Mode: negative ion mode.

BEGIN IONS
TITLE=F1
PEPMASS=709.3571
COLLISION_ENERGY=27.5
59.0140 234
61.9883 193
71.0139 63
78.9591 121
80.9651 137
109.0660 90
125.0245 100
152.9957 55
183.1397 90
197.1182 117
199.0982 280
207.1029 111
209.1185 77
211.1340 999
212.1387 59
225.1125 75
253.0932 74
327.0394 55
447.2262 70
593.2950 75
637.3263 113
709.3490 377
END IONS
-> Low-mass fragments fit 125.0245 C6H5O3-, 109.0660 C7H9O-, 71.0139 C3H3O2-, 59.0140 C2H3O2-.

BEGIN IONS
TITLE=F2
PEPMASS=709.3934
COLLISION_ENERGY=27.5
78.9591 416 O3P-
83.0503 53 C5H7O-
96.9696 33 H2O4P-
125.0242 49 C6H5O3-
127.1127 47 C8H15O-
152.9960 579 C3H6O5P-
163.1127 30 C11H15O-
169.1238 58 C10H17O2-
171.0067 71 C3H8O6P-
201.1134 569 C10H17O4-
202.1169 30
209.1184 653 C12H17O3-
210.1212 41
227.0322 43 C6H12O7P-
227.1294 77 C12H19O4-
253.2177 128 C16H29O2-
381.1311 35
455.1684 135 C18H32O11P-
473.1794 556 C18H34O12P-
474.1808 45
691.3801 87
709.3936 999 C34H62O13P- (precursor)
END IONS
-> Best ion formula, uncertain: C34H62O13P-.

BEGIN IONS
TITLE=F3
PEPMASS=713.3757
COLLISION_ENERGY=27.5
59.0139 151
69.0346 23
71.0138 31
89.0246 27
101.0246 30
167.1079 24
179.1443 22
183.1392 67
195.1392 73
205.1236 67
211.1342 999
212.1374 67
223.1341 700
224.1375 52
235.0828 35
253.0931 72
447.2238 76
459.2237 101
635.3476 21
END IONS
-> Ranked ion formulas (unconfirmed): C36H57O14- (score 0.87, explains 89%). Assuming C36H57O14-: peaks explained: 459.2237 C22H35O10-, 447.2238 C21H35O10-, 253.0931 C9H17O8-, 223.1341 C13H19O3-, 211.1342 C12H19O3-, 205.1236 C13H17O2-, 195.1392 C12H19O2-, 183.1392 C11H19O2-, 59.0139 C2H3O2-.

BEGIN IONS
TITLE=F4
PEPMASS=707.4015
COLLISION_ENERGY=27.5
59.0138 361 C2H3O2-
61.9883 188
71.0139 68 C3H3O2-
171.1026 50 C9H15O3-
201.1130 28
209.1182 99 C12H17O3-
379.3013 20
391.3013 20
409.3116 160 C28H41O2-
421.3116 40 C29H41O2-
439.3218 230 C29H43O3-
440.3239 32
441.3380 22
473.3271 999 C29H45O5-
474.3305 162
485.3277 25
517.3173 85 C30H45O7-
END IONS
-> Best ion formula, uncertain: C38H59O12-.

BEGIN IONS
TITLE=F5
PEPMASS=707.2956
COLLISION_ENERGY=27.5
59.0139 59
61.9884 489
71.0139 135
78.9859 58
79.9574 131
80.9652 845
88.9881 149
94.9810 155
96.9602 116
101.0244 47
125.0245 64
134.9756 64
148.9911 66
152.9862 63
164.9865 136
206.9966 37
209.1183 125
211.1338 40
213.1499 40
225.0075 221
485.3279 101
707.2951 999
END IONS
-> Ranked ion formulas (unconfirmed): C37H47N4O6S2- (score 0.17, explains 96%). Low-mass fragments fit 125.0245 C6H5O3-, 101.0244 C4H5O3-, 71.0139 C3H3O2-, 59.0139 C2H3O2-.

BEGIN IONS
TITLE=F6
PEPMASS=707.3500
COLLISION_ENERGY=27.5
59.0138 409 C2H3O2-
61.9883 999
71.0138 455 C3H3O2-
83.0505 33
85.0296 32
89.0246 61 C3H5O3-
101.0246 64 C4H5O3-
109.0657 34
161.0459 28
163.1130 60 C11H15O-
171.1028 391 C9H15O3-
199.0980 39
201.1134 235 C10H17O4-
207.1031 98 C12H15O3-
209.1183 649 C12H17O3-
210.1219 48
225.1136 154 C12H17O4-
227.1289 91 C12H19O4-
253.0928 73 C9H17O8-
485.3272 797 C30H45O5-
486.3305 142
707.3441 65 C33H55O16- (precursor)
END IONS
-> Ion formula C33H55O16-; adduct and structure open.

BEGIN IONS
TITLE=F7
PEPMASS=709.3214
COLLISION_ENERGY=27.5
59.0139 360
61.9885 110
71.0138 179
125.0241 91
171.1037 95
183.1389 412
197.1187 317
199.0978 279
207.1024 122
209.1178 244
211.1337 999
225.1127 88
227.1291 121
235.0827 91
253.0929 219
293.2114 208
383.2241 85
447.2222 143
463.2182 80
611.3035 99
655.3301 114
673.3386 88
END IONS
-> Low-mass fragments fit 71.0138 C3H3O2-, 59.0139 C2H3O2-.

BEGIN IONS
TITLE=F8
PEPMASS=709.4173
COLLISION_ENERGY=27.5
59.0138 343 C2H3O2-
61.9883 34
211.1342 25
487.3431 999 C30H47O5-
488.3465 163
END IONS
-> Tentatively Rosamultin, CC1CCC2(C(=O)OC3OC(CO)C(O)C(O)C3O)CCC3(C)C(=CCC4C5(C)CC(O)C(O)C(C)(C)C5CCC43C)C2C1(C)O or a related isomer (C36H58O10, [M+CH3COO]-). Class: Prenol lipids.
Possible structures for C36H58O10 [M+CH3COO]- (probability): Pedunculoside, CC1CCC2(C(=O)OC3OC(CO)C(O)C(O)C3O)CCC3(C)C(=CCC4C5(C)CCC(O)C(C)(CO)C5CCC43C)C2C1(C)O, p=19%; Arjunglucoside II, CC1(C)CCC2(C(=O)OC3OC(CO)C(O)C(O)C3O)CCC3(C)C(=CCC4C5(C)CC(O)C(O)C(C)(CO)C5CCC43C)C2C1, p=17%; Rosamultin, CC1CCC2(C(=O)OC3OC(CO)C(O)C(O)C3O)CCC3(C)C(=CCC4C5(C)CC(O)C(O)C(C)(C)C5CCC43C)C2C1(C)O, p=9%; CC1(C)CCC2(C(=O)OC3OC(CO)C(O)C(O)C3O)CCC3(C)C(=CCC4C5(C)CC(O)C(O)C(C)(C)C5CCC43C)C2C1O, p=6%; CC1(C)CCC2(C(=O)OC3OC(CO)C(O)C(O)C3O)CCC3(C)C(=CCC4C5(C)CCC(O)C(C)(CO)C5CCC43C)C2C1O, p=3%; none of these, p=46%

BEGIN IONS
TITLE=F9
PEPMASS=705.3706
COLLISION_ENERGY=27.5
61.9883 35
71.0137 21
83.0502 30
163.1126 22
209.1184 999 C12H17O3-
210.1217 74
227.1290 154 C12H19O4-
235.0821 23
253.0925 54 C9H17O8-
445.2091 20
END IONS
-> Best ion formula, uncertain: C34H57O15-.

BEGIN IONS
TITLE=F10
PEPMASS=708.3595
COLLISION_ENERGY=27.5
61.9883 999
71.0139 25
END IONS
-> Ranked ion formulas (unconfirmed): C36H54NO13- (score 0.55, explains 100%).

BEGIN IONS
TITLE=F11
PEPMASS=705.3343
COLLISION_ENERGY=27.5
59.0138 220 C2H3O2-
61.9884 198
69.0346 64 C4H5O-
71.0138 175 C3H3O2-
72.9932 66 C2HO3-
87.0089 166 C3H3O3-
89.0244 135 C3H5O3-
96.9602 63
101.0244 127 C4H5O3-
161.0969 68 C11H13O-
176.0355 101
179.1075 127 C11H15O2-
197.1183 999 C11H17O3-
201.1133 516 C10H17O4-
209.1182 610 C12H17O3-
253.0925 71 C9H17O8-
505.3536 66 C30H49O6-
617.3922 95
661.3027 289
687.3229 882 C33H51O15-
688.3273 161
705.3356 731 C33H53O16- (precursor)
END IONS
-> Best ion formula, uncertain: C33H53O16-.

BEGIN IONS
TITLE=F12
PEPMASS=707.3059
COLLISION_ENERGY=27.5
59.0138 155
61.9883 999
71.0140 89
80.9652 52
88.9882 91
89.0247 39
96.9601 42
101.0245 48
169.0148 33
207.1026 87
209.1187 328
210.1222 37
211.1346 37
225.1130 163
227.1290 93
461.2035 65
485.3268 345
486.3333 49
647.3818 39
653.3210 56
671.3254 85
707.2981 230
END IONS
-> Low-mass fragments fit 71.0140 C3H3O2-, 59.0138 C2H3O2-.

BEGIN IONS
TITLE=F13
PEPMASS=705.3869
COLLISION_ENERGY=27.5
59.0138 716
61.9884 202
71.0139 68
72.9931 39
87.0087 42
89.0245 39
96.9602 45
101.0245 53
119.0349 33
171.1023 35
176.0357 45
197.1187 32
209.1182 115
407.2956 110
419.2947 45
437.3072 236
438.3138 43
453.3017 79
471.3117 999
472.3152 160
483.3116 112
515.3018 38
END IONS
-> Ranked ion formulas (unconfirmed): C39H53N4O8- (score 0.16, explains 94%). Low-mass fragments fit 101.0245 C4H5O3-, 71.0139 C3H3O2-, 59.0138 C2H3O2-.

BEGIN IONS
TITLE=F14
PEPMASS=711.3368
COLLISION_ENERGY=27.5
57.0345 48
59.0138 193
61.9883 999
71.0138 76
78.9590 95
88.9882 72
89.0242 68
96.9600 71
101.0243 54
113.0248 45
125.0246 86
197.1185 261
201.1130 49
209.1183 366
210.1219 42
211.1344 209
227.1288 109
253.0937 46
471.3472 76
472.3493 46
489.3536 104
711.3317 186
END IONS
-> Low-mass fragments fit 125.0246 C6H5O3-, 101.0243 C4H5O3-, 89.0242 C3H5O3-, 71.0138 C3H3O2-, 59.0138 C2H3O2-.

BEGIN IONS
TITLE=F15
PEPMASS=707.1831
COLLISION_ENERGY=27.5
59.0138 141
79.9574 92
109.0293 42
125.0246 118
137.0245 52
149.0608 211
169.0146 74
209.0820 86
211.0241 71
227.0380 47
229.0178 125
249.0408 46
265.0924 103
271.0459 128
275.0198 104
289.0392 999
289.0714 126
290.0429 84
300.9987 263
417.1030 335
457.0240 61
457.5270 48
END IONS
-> Best ion formula, uncertain: C32H35O18-.

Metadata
Study organism: Syzygium hancei
Mass spectrometer: Q Exactive
Project: Reference metabolome of Syzygium hancei, several tissues, redundant spectra removed
